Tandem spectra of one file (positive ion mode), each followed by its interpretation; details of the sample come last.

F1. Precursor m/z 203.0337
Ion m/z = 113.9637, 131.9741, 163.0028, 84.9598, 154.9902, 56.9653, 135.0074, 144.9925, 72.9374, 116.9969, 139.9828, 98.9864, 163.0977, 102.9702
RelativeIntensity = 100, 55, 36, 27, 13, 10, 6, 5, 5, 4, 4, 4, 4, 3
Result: Reads as inorganic or metal-containing ion. (p = 0.65). Retention 5.9 min.

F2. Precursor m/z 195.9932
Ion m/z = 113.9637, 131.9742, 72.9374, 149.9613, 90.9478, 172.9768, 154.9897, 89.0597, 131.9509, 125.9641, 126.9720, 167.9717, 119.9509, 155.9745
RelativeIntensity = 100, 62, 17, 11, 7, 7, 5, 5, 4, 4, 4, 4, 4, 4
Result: Reads as inorganic or metal-containing ion. (p = 0.80). Retention 6.0 min.

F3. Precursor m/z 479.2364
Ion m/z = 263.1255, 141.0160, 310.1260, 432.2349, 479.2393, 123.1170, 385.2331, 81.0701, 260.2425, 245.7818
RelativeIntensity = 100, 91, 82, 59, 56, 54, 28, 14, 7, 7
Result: Fragments with one fitting formula: 123.1170 C9H15+, 81.0701 C6H9+. No confident formula. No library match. Retention 7.0 min.

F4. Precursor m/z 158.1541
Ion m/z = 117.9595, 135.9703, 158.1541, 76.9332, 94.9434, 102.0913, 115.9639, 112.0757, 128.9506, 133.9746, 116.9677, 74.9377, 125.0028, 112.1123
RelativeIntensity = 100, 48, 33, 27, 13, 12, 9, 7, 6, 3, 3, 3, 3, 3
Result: Best ion formula, uncertain: C9H20NO+. Much of the strong signal is not assigned to this ion. Retention 7.2 min.

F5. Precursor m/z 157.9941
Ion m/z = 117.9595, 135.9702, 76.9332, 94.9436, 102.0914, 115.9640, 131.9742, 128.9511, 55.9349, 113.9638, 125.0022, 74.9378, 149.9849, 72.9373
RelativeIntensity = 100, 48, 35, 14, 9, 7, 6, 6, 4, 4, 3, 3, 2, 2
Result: Reads as inorganic or metal-containing ion. (p = 0.80). Retention 7.3 min.

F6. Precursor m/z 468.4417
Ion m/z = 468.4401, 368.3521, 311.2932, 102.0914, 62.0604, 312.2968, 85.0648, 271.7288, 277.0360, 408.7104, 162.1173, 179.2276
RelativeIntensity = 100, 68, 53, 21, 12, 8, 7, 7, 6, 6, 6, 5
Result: [M+H]+ of C29H57NO3; a weak lead is CCCCCCCCCCCCCCCCCC(=O)OCCN1C(C)(C)CC(O)CC1(C)C or something close to it. Class: Fatty Acyls. (p = 0.69). Retention 7.3 min.
Candidates for C29H57NO3 [M+H]+, with the chance of each: 69% CCCCCCCCCCCCCCCCCC(=O)OCCN1C(C)(C)CC(O)CC1(C)C; 31% none of these
Fragment ions: 62.0604 C2H8NO+; 85.0648 C5H9O+; 102.0914 C5H12NO+; 311.2932 C20H39O2+; 368.3521 C23H46NO2+; 468.4401 C29H58NO3+ (precursor)

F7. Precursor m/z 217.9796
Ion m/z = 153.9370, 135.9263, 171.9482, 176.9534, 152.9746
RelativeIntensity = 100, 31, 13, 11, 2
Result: Reads as inorganic or metal-containing ion. (p = 0.80). Retention 7.6 min.

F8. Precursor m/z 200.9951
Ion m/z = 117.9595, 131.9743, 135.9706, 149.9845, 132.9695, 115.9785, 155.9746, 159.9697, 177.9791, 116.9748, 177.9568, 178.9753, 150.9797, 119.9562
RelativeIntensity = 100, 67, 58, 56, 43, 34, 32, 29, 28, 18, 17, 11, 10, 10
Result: Reads as inorganic or metal-containing ion. (p = 0.80). Retention 8.3 min.

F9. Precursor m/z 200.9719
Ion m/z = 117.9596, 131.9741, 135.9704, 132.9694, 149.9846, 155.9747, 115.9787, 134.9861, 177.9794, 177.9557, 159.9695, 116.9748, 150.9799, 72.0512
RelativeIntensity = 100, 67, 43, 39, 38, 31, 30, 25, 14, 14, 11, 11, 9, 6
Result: Reads as inorganic or metal-containing ion. (p = 0.80). Retention 8.4 min.

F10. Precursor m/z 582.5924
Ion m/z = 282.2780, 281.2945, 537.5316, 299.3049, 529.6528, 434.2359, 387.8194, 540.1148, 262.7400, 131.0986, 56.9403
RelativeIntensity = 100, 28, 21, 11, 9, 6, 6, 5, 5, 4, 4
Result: Candidate ion formulas, none certain: C36H76N3O2+ 0.11. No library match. Retention 11.7 min.

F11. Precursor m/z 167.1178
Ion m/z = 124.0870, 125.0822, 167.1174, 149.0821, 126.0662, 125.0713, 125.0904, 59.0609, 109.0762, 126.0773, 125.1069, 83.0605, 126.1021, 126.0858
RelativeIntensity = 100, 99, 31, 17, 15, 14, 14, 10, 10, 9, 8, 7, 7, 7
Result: Best ion formula, uncertain: C9H15N2O+. This ion alone may not settle the call. Retention 11.7 min.

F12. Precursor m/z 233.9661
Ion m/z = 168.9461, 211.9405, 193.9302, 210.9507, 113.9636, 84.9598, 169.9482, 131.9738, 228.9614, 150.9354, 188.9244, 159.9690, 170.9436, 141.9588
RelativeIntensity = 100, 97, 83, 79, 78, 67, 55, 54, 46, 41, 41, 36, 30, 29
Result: Reads as inorganic or metal-containing ion. (p = 0.80). Retention 12.0 min.

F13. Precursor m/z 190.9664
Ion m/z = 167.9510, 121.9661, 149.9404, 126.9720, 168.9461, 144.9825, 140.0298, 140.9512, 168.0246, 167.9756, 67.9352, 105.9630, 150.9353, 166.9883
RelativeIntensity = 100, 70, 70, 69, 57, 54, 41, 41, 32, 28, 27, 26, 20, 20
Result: Reads as inorganic or metal-containing ion. (p = 0.80). Retention 12.1 min.

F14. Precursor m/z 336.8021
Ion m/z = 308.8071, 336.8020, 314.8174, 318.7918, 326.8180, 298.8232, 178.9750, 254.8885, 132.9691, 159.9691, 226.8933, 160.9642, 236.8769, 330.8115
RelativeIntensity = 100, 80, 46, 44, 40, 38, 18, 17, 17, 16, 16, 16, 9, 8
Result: Reads as inorganic or metal-containing ion. (p = 0.80). Retention 12.2 min.

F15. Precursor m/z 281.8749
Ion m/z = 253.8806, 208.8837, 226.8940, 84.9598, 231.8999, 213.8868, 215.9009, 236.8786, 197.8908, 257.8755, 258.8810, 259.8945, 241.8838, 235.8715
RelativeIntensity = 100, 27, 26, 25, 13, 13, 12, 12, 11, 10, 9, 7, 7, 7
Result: Reads as inorganic or metal-containing ion. (p = 0.80). Retention 12.4 min.

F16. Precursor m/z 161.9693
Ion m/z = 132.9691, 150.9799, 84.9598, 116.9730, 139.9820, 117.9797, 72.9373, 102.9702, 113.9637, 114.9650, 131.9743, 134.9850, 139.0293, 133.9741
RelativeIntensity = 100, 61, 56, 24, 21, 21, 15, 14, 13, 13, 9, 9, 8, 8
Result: Reads as inorganic or metal-containing ion. (p = 0.80). Retention 12.5 min.

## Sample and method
Species: Homo sapiens
Acquired on: Q Exactive
Study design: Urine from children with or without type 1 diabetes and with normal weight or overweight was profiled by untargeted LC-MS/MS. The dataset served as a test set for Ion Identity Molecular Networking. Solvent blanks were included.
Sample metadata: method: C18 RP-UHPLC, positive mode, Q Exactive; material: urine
Title: IIN - Seed Urine Data
